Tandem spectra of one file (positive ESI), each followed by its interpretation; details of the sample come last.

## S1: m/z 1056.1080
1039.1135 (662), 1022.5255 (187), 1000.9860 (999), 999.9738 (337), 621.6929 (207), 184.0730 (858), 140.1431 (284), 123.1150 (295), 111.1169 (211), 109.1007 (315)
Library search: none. No confident formula. Low-mass fragments fit 140.1431 C9H18N+, 111.1169 C8H15+, 109.1007 C8H13+. Elutes at 4476 s.

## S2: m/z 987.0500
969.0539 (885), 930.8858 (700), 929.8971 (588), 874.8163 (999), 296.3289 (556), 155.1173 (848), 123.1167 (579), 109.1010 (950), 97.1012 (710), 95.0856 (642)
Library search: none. No confident formula. Low-mass fragments fit 123.1167 C9H15+, 109.1010 C8H13+, 97.1012 C7H13+, 95.0856 C7H11+. Elutes at 4481 s.

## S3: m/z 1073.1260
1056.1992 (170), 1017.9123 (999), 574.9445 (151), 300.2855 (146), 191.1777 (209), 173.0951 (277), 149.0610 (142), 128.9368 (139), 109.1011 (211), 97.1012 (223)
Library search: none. No confident formula. Low-mass fragments fit 109.1011 C8H13+, 97.1012 C7H13+. Elutes at 4481 s.

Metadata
Organism: Homo sapiens
Acquired on: LTQ Orbitrap Velos
Method: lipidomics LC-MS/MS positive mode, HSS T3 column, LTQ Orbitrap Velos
Time: 12 h
Treatment: mock infection
Material: primary human airway epithelial cells
Title: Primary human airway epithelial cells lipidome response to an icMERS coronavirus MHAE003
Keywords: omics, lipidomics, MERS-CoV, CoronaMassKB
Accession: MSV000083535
